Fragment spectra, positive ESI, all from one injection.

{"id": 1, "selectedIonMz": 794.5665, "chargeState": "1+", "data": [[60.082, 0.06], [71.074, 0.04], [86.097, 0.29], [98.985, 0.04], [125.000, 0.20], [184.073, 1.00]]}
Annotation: Ion formula probably C45H81NO8P+. Observed at 6.0 min. Energy setting: 40.
Annotated peaks: 60.082 C3H10N+ | 86.097 C5H12N+ | 125.000 C2H6O4P+ | 184.073 C5H15NO4P+

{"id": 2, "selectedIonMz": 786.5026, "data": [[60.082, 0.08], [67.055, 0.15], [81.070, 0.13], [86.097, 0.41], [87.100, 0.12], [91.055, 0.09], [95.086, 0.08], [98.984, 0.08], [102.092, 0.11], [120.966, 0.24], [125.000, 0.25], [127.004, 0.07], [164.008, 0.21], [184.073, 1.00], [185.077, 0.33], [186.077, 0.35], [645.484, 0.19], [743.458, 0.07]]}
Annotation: Ion formula probably C43H74NNaO8P+. Likely class: Glycerophospholipids. Observed at 6.1 min. Energy setting: 40.
Annotated peaks: 60.082 C3H10N+ | 67.055 C5H7+ | 81.070 C6H9+ | 86.097 C5H12N+ | 91.055 C7H7+ | 95.086 C7H11+ | 102.092 C5H12NO+ | 164.008 C2H8NNaO4P+ | 186.077 C8H12NO4+

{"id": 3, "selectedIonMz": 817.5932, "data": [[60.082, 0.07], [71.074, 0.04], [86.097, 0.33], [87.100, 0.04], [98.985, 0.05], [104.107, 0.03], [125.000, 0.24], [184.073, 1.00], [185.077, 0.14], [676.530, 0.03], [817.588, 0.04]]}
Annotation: Ion formula probably C48H83NO7P+. Likely class: Glycerophospholipids. What was isolated is the M+1 isotope of that ion. Observed at 6.1 min. Energy setting: 40.

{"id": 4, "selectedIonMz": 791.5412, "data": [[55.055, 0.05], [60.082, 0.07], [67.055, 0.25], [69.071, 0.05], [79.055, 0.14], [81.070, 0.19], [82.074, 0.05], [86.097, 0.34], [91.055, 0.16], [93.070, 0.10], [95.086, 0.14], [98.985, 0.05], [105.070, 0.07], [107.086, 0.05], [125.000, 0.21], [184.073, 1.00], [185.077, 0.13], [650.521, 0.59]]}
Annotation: Ion formula probably C45H77NO8P+. Likely class: Glycerophospholipids. What was isolated is the M+1 isotope of that ion. Observed at 6.1 min. Energy setting: 40.

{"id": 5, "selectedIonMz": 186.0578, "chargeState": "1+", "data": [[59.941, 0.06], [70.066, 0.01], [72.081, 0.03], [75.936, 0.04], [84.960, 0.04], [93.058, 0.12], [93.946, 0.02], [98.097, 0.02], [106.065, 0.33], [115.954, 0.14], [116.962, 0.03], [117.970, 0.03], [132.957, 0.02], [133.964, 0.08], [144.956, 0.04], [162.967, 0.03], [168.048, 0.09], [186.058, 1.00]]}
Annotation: Ion formula probably C8H12NO2S+. This spectrum alone may not be enough to confirm it. Observed at 6.1 min. Energy setting: 40.
Annotated peaks: 72.081 C4H10N+ | 93.058 C6H7N+• | 98.097 C6H12N+ | 106.065 C7H8N+ | 168.048 C8H10NOS+ | 186.058 precursor

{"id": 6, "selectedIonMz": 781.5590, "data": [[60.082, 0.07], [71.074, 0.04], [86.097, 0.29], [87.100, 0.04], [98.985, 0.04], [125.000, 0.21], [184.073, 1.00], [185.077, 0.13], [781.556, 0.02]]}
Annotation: Ion formula probably C44H79NO8P+. What was isolated is the M+1 isotope of that ion. Observed at 6.1 min. Energy setting: 40.

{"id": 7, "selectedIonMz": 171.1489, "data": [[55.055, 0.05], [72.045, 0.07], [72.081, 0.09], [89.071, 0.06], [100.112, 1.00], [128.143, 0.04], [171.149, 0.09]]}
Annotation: Ion C9H19N2O+, likely [M+H]+ of C9H18N2O; structure open. The spectrum may be mixed. Observed at 6.1 min. Energy setting: 40.
Annotated peaks: 55.055 C4H7+ | 72.045 C3H6NO+ | 72.081 C4H10N+ | 89.071 C3H9N2O+ | 100.112 C6H14N+ | 128.143 C8H18N+ | 171.149 precursor
Chance of each structure for C9H18N2O [M+H]+: 2-amino-N-cyclohexylpropanamide, CC(N)C(=O)NC1CCCCC1: 21% | none of these: 79%

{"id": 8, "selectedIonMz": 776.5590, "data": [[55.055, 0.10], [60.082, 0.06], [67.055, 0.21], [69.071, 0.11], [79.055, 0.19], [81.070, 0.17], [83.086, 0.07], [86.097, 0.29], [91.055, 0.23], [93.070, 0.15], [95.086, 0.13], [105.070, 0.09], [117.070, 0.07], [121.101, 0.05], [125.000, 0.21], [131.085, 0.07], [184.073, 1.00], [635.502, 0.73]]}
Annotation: Ion formula probably C45H79NO7P+. The spectrum may be mixed. Observed at 6.2 min. Energy setting: 40.
Annotated peaks: 55.055 C4H7+ | 60.082 C3H10N+ | 67.055 C5H7+ | 69.071 C5H9+ | 79.055 C6H7+ | 81.070 C6H9+ | 83.086 C6H11+ | 86.097 C5H12N+ | 91.055 C7H7+ | 93.070 C7H9+ | 95.086 C7H11+ | 105.070 C8H9+ | 117.070 C9H9+ | 121.101 C9H13+ | 125.000 C2H6O4P+ | 131.085 C10H11+ | 184.073 C5H15NO4P+

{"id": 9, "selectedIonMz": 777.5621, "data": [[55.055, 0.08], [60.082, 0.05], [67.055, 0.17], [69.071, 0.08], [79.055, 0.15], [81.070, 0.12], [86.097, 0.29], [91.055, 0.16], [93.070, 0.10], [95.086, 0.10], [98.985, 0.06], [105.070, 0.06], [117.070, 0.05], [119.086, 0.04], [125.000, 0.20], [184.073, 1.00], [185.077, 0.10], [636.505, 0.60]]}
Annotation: Ion formula probably C45H79NO7P+. The spectrum may be mixed. Observed at 6.2 min. Energy setting: 40.

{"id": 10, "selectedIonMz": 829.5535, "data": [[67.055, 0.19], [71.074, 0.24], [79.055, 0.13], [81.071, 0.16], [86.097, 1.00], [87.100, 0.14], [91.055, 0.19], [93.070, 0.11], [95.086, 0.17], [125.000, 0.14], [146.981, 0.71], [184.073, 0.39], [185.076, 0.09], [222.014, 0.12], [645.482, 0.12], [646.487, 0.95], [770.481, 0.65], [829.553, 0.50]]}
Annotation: Probably PC 38:6, C46H80NO8P, as [M+Na]+. What was isolated is the M+1 isotope of that ion. Observed at 6.2 min. Energy setting: 40.

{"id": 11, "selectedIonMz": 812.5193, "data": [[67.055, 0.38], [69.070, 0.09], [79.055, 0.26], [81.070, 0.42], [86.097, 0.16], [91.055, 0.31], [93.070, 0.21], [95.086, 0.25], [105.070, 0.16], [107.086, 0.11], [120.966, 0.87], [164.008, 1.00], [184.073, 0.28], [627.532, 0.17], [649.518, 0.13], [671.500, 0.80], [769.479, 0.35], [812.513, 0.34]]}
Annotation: Ion formula probably C45H76NNaO8P+. Likely class: Glycerophospholipids. Observed at 6.2 min. Energy setting: 40.
Annotated peaks: 67.055 C5H7+ | 69.070 C5H9+ | 79.055 C6H7+ | 81.070 C6H9+ | 86.097 C5H12N+ | 91.055 C7H7+ | 93.070 C7H9+ | 95.086 C7H11+ | 105.070 C8H9+ | 107.086 C8H11+ | 164.008 C2H8NNaO4P+ | 769.479 C43H71NaO8P+

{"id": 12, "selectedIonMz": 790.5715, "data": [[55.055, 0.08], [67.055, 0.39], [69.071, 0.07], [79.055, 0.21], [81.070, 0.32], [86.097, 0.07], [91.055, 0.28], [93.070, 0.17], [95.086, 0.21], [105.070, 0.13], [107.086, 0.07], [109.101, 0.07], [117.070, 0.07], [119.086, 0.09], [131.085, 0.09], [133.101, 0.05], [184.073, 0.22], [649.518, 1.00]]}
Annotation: Probably PC O-36:4, C44H82NO7P, as [M+Na]+. This ion alone may not settle the call. The spectrum may be mixed. Observed at 6.2 min. Energy setting: 40.
Annotated peaks: 55.055 C4H7+ | 67.055 C5H7+ | 69.071 C5H9+ | 79.055 C6H7+ | 81.070 C6H9+ | 86.097 C5H12N+ | 91.055 C7H7+ | 93.070 C7H9+ | 95.086 C7H11+ | 105.070 C8H9+ | 107.086 C8H11+ | 109.101 C8H13+ | 117.070 C9H9+ | 119.086 C9H11+ | 131.085 C10H11+ | 133.101 C10H13+

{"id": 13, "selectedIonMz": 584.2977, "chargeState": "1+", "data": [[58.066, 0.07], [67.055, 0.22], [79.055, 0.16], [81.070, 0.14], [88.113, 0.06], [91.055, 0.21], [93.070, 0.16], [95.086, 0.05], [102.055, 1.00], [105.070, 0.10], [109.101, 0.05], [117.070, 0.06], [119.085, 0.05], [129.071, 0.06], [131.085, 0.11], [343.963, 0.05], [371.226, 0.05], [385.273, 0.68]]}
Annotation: Small ions: 131.085 C10H11+, 129.071 C10H9+, 119.085 C9H11+, 117.070 C9H9+, 105.070 C8H9+, 102.055 C4H8NO2+, 95.086 C7H11+, 93.070 C7H9+, 91.055 C7H7+, 88.113 C5H14N+, 81.070 C6H9+, 79.055 C6H7+, 67.055 C5H7+, 58.066 C3H8N+. Candidate ion formulas, none certain: C29H47NO9P+ 0.42. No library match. Observed at 6.2 min. Energy setting: 40.

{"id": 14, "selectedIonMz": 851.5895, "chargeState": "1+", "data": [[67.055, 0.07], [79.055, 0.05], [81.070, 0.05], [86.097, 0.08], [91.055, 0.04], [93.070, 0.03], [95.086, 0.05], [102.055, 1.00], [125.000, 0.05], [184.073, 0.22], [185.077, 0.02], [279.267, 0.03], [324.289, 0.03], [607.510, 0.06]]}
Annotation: Ion formula probably C47H84N2O9P+. This ion alone may not settle the call. Observed at 6.2 min. Energy setting: 40.
Annotated peaks: 67.055 C5H7+ | 79.055 C6H7+ | 81.070 C6H9+ | 86.097 C5H12N+ | 91.055 C7H7+ | 95.086 C7H11+ | 102.055 C4H8NO2+ | 125.000 C2H6O4P+ | 184.073 C5H15NO4P+

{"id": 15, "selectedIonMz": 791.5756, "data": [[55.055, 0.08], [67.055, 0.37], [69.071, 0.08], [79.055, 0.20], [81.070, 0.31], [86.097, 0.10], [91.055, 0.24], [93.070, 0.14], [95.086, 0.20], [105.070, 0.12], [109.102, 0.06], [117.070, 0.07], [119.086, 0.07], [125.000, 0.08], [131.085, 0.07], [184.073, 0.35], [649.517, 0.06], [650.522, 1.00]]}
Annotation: Probably PC O-38:7, C46H80NO7P, as [M+H]+. What was isolated is the M+1 isotope of that ion. The spectrum may be mixed. Observed at 6.2 min. Energy setting: 40.

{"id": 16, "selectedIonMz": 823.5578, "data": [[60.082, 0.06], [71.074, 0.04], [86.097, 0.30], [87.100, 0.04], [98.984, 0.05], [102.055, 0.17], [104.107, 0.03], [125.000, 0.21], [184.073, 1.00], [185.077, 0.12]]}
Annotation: Small ions: 102.055 C4H8NO2+, 86.097 C5H12N+, 60.082 C3H10N+. No confident formula. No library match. The spectrum may be mixed. Observed at 6.2 min. Energy setting: 40.

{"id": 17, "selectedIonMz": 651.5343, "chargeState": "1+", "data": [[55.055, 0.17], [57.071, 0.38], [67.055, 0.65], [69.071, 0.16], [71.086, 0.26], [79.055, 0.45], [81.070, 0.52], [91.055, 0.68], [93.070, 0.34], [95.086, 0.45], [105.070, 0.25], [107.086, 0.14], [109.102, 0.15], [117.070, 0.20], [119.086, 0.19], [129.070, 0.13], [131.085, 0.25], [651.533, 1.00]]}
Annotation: Ion formula probably C43H71O4+. Observed at 6.2 min. Energy setting: 40.
Annotated peaks: 55.055 C4H7+ | 57.071 C4H9+ | 67.055 C5H7+ | 69.071 C5H9+ | 71.086 C5H11+ | 79.055 C6H7+ | 81.070 C6H9+ | 91.055 C7H7+ | 93.070 C7H9+ | 95.086 C7H11+ | 105.070 C8H9+ | 107.086 C8H11+ | 109.102 C8H13+ | 117.070 C9H9+ | 119.086 C9H11+ | 129.070 C10H9+ | 131.085 C10H11+ | 651.533 precursor

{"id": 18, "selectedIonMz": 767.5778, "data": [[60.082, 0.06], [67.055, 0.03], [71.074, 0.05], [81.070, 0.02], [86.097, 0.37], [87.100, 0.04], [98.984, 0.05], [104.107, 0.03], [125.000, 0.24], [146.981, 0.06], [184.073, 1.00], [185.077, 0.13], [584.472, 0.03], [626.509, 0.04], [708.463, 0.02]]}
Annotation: The ion is C44H81NO7P+. What was isolated is the M+1 isotope of that ion. Observed at 6.2 min. Energy setting: 40.

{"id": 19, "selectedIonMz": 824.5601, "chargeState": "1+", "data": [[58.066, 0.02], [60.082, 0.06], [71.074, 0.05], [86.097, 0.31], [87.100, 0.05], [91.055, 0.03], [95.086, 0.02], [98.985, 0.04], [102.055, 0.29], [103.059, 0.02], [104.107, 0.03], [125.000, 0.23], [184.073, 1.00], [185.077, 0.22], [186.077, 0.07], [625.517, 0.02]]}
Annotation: Small ions: 102.055 C4H8NO2+, 86.097 C5H12N+, 60.082 C3H10N+. No confident formula. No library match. The spectrum may be mixed. Observed at 6.2 min. Energy setting: 40.

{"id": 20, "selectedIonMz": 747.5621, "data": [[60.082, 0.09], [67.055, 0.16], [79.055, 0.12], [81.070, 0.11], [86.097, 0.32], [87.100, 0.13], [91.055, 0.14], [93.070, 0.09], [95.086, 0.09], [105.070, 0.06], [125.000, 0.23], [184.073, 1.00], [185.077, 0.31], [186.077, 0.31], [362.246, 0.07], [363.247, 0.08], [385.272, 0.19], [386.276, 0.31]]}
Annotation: Tentatively the lipid PC 32:2 (C40H76NO8P, [M+NH4]+). The spectrum may be mixed. Observed at 6.2 min. Energy setting: 40.
Annotated peaks: 60.082 C3H10N+ | 67.055 C5H7+ | 79.055 C6H7+ | 81.070 C6H9+ | 86.097 C5H12N+ | 91.055 C7H7+ | 93.070 C7H9+ | 95.086 C7H11+ | 105.070 C8H9+ | 125.000 C2H6O4P+ | 184.073 C5H15NO4P+ | 362.246 C18H37NO4P+

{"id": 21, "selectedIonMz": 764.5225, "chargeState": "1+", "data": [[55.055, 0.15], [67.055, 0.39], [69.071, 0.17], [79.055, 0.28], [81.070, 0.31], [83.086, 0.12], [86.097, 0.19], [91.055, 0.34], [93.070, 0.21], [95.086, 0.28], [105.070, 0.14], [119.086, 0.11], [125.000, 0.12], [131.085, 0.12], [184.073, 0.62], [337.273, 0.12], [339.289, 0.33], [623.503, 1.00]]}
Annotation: Ion formula probably C43H75NO8P+. Likely class: Glycerophospholipids. Observed at 6.2 min. Energy setting: 40.
Annotated peaks: 55.055 C4H7+ | 67.055 C5H7+ | 69.071 C5H9+ | 79.055 C6H7+ | 81.070 C6H9+ | 83.086 C6H11+ | 86.097 C5H12N+ | 91.055 C7H7+ | 93.070 C7H9+ | 95.086 C7H11+ | 105.070 C8H9+ | 119.086 C9H11+ | 125.000 C2H6O4P+ | 131.085 C10H11+ | 184.073 C5H15NO4P+ | 337.273 C21H37O3+ | 339.289 C21H39O3+

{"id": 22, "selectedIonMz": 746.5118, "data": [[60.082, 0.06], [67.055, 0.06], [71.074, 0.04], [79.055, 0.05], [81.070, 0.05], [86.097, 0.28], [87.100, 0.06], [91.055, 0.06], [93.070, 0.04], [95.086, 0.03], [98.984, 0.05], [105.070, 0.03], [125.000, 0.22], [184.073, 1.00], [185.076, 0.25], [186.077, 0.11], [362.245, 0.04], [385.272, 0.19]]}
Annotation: Tentatively the lipid PE 38:6 (C43H74NO8P, [M+H-H2O]+). This ion alone may not settle the call. The spectrum may be mixed. Observed at 6.3 min. Energy setting: 40.
Annotated peaks: 60.082 C3H10N+ | 67.055 C5H7+ | 79.055 C6H7+ | 81.070 C6H9+ | 86.097 C5H12N+ | 91.055 C7H7+ | 98.984 H4O4P+ | 125.000 C2H6O4P+ | 184.073 C5H15NO4P+ | 362.245 C18H37NO4P+ | 385.272 C18H42O6P+

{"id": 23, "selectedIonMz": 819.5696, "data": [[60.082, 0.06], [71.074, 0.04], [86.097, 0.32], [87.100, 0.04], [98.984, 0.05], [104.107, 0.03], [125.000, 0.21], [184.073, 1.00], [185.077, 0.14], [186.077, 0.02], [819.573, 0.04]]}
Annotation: Small ions: 86.097 C5H12N+, 60.082 C3H10N+. No confident formula. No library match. Observed at 6.3 min. Energy setting: 40.

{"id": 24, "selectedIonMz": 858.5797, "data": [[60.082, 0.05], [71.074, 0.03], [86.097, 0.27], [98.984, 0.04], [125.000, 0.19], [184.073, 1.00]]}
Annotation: Ion formula probably C46H85NO11P+. Likely class: Glycerophospholipids. This scan alone may not settle the call. The spectrum may be mixed. Observed at 6.3 min. Energy setting: 40.
Annotated peaks: 60.082 C3H10N+ | 86.097 C5H12N+ | 125.000 C2H6O4P+ | 184.073 C5H15NO4P+

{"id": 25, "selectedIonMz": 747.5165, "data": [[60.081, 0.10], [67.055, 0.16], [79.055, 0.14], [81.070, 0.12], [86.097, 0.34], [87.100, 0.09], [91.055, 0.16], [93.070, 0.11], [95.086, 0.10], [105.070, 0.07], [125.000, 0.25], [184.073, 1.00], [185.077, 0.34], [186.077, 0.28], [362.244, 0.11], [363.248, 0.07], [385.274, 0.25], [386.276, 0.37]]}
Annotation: Ion formula probably C43H73NO7P+. What was isolated is the M+1 isotope of that ion. Observed at 6.3 min. Energy setting: 40.

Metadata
Sample origin: Mus musculus
Acquired on: Thermo Q Exactive Plus Orbitrap
Run details: time: 3 days post-surgery; material: heart; genotype: Fgf21 floxed control (wild type); method: positive ion mode, reversed phase C18; treatment: sham surgery (control); chromatography: Reversed phase; ACQUITY UPLC CSH C18 (100 x 2.1mm,1.7um)
Data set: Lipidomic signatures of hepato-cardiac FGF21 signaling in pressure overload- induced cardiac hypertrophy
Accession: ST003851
